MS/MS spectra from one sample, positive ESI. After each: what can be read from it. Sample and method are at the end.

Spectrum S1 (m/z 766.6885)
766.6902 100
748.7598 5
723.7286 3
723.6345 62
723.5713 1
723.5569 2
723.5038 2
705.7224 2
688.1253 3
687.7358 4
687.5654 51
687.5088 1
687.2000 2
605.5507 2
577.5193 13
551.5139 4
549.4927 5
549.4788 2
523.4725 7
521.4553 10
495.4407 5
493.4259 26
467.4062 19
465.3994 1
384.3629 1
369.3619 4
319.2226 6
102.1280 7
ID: Tentative composition C47H92NO6+. Class: Glycerolipids. Retention 595 s.
Fragment ions: 493.4259 = C31H57O4+; 495.4407 = C31H59O4+; 521.4553 = C33H61O4+; 523.4725 = C33H63O4+; 577.5193 = C37H69O4+ (C10H23NO2 lost); 766.6902 = precursor

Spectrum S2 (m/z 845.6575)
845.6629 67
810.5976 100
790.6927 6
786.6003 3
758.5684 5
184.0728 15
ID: Tentative composition C53H90NaO6+. Another ion of the same compound would help confirm this. Retention 583 s.

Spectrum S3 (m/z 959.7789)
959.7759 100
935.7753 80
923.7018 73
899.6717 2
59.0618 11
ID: Ion formula C61H103N2O6+; adduct and structure open. Another ion of the same compound would help confirm this. Retention 596 s.

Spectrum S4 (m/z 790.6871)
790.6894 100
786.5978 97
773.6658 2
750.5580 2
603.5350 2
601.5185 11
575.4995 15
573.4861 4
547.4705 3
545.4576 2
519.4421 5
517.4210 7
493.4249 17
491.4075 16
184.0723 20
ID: Ion formula C49H92NO6+; adduct and structure open. Retention 582 s.

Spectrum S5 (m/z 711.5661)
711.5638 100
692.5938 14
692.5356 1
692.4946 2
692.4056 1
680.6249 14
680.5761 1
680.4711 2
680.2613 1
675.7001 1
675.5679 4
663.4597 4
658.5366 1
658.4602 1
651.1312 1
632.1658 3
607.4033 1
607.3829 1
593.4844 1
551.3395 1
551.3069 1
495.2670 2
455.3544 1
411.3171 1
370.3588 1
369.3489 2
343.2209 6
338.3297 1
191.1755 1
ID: Tentative composition C47H76NaO3+. Another ion of the same compound would help confirm this. Retention 593 s.

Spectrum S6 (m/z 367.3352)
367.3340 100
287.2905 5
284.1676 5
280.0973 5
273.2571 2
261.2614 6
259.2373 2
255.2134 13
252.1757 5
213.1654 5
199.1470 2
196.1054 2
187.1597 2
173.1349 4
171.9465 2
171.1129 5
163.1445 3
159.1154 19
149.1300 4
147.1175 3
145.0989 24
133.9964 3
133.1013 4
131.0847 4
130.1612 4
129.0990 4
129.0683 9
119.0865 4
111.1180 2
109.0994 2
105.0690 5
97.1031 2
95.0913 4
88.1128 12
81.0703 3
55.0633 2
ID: Tentative composition C27H43+. Retention 589 s.

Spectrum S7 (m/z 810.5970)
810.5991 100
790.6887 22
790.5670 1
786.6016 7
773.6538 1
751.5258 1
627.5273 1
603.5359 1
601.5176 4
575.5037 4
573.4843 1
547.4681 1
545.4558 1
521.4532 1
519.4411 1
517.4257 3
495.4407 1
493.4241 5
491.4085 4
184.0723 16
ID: Tentative composition C46H85NO8P+. Retention 583 s.
Fragment ions: 184.0723 = C5H15NO4P+; 491.4085 = C31H55O4+; 493.4241 = C31H57O4+; 495.4407 = C31H59O4+; 517.4257 = C33H57O4+; 519.4411 = C33H59O4+; 575.5037 = C37H67O4+; 601.5176 = C39H69O4+; 603.5359 = C39H71O4+; 751.5258 = C43H76O8P+ (C3H9N lost); 810.5991 = precursor

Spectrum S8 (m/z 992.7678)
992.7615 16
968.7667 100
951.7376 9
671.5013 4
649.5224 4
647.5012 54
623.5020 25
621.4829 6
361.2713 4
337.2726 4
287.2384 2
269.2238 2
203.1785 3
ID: Ion formula C65H102NO6+; adduct and structure open. Retention 596 s.

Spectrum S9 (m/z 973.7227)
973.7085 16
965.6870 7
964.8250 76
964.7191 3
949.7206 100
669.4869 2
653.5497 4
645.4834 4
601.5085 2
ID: Tentative composition C63H98NaO6+. This scan alone may not settle the call. Retention 599 s.

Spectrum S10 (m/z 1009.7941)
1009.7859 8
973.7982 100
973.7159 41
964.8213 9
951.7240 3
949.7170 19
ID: Tentative composition C65H105N2O6+. Another ion of the same compound would help confirm this. Retention 599 s.

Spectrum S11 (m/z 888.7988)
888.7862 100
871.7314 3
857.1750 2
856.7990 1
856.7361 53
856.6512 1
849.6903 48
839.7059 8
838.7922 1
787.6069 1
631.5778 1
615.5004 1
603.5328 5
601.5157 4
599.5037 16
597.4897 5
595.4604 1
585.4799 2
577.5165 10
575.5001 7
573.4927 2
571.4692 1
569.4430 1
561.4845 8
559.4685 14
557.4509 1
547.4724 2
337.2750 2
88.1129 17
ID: Tentative composition C56H106NO6+. Retention 598 s.

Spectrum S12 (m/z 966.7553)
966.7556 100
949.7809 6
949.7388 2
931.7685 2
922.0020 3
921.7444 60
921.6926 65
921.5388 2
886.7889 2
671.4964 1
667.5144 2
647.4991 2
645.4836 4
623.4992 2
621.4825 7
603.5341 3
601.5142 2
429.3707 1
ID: Tentative composition C63H100NO6+. Retention 589 s.

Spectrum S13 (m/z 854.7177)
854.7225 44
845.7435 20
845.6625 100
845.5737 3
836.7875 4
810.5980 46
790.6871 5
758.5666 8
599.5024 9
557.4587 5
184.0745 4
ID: Tentative composition C54H96NO6+. This scan alone may not settle the call. Some main peaks are unassigned, so the spectrum may be mixed. Retention 583 s.

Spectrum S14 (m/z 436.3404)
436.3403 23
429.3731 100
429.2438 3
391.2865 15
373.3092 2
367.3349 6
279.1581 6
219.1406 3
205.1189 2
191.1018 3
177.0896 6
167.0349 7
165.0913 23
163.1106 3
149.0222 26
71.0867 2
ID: Ion formula C26H46NO4+; adduct and structure open. This scan alone may not settle the call. Some main peaks are unassigned, so the spectrum may be mixed. Retention 590 s.

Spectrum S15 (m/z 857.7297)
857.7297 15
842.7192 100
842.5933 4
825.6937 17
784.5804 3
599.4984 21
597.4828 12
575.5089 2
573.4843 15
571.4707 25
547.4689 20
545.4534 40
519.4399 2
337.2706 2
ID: Tentative composition C53H97N2O6+. Another ion of the same compound would help confirm this. Retention 587 s.
Fragment ions: 571.4707 = C37H63O4+; 573.4843 = C32H65N2O6+; 597.4828 = C34H65N2O6+; 599.4984 = C34H67N2O6+; 857.7297 = precursor

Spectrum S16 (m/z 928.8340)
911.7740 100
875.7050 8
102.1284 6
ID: Ion formula C59H110NO6+; adduct and structure open. This scan alone may not settle the call. Retention 603 s.

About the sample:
Run type: pooled QC
Study: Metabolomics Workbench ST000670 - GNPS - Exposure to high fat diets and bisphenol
